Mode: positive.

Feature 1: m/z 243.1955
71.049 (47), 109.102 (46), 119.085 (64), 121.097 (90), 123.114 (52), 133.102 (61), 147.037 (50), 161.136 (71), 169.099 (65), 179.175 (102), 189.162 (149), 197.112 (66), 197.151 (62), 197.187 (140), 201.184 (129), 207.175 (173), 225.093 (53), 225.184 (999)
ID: Ion C14H27O3+, likely [M+H]+ of C14H26O3; structure open. Class: Fatty Acyls. Confidence 0.88. tR 19.4 min.
Assigned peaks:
71.049 = C4H7O+
109.102 = C8H13+
119.085 = C9H11+
133.102 = C10H13+
189.162 = C14H21+ loss of 3 H2O
201.184 = C12H25O2+ loss of C2H2O
207.175 = C14H23O+ loss of 2 H2O
225.184 = C14H25O2+ loss of H2O

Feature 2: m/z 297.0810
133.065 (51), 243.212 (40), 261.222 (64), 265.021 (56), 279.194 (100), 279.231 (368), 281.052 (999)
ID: Likely siloxane background ion. Confidence 0.95. tR 19.5 min.

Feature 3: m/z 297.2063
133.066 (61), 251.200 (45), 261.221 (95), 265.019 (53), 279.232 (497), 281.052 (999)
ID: Likely siloxane background ion. Confidence 0.95. tR 19.5 min.

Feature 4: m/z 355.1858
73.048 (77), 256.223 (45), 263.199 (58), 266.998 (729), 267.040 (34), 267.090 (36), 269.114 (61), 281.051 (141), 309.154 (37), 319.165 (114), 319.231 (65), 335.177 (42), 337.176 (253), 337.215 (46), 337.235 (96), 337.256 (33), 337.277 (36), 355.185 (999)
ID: Best ion formula, uncertain: C20H28NaO4+. Another ion of the same compound would help confirm this. tR 19.6 min.

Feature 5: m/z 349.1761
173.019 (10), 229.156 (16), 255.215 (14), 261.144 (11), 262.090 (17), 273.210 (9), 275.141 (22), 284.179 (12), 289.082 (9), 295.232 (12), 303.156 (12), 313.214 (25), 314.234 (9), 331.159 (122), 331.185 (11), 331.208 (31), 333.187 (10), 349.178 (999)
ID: Best ion formula, uncertain: C18H30KO4+. Another ion of the same compound would help confirm this. tR 19.6 min.

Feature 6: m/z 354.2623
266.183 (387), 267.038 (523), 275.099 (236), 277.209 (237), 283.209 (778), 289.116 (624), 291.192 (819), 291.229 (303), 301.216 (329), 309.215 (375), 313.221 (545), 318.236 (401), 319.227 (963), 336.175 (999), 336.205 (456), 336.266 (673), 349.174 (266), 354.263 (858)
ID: Best ion formula, uncertain: C20H36NO4+. tR 19.6 min.

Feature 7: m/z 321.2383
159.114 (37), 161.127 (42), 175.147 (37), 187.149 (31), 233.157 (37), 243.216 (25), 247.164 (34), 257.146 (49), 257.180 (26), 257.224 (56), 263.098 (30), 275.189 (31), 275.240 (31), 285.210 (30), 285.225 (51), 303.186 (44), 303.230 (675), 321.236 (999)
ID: Precursor loses H2O to 303.230. Formula candidates: C20H33O3+ (46% of fragment height); C15H33N2O5+ (53% of fragment height). If right, neutral C20H32O3, [M+H]+. If C20H33O3+: fragments: 303.230 C20H31O2+, 285.225 C20H29O+, 275.240 C19H31O+, 257.224 C19H29+, 187.149 C14H19+, 175.147 C13H19+. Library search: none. tR 19.7 min.

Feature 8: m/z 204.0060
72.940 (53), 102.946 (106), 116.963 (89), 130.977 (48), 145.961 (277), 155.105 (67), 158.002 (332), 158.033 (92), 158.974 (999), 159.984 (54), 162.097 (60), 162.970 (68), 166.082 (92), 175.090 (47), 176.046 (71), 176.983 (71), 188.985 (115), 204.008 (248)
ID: Likely inorganic or metal-containing ion. Confidence 0.80. tR 19.7 min.

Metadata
Acquired on: TripleTOF 5600
Material: culture medium
Treatment: 1 M NaCl (optimal)
Run type: medium control
Method: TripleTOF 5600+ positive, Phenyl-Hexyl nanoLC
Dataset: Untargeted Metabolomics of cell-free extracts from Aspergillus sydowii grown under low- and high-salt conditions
Tags: untargeted metabolomics, exometabolome, aspergillus
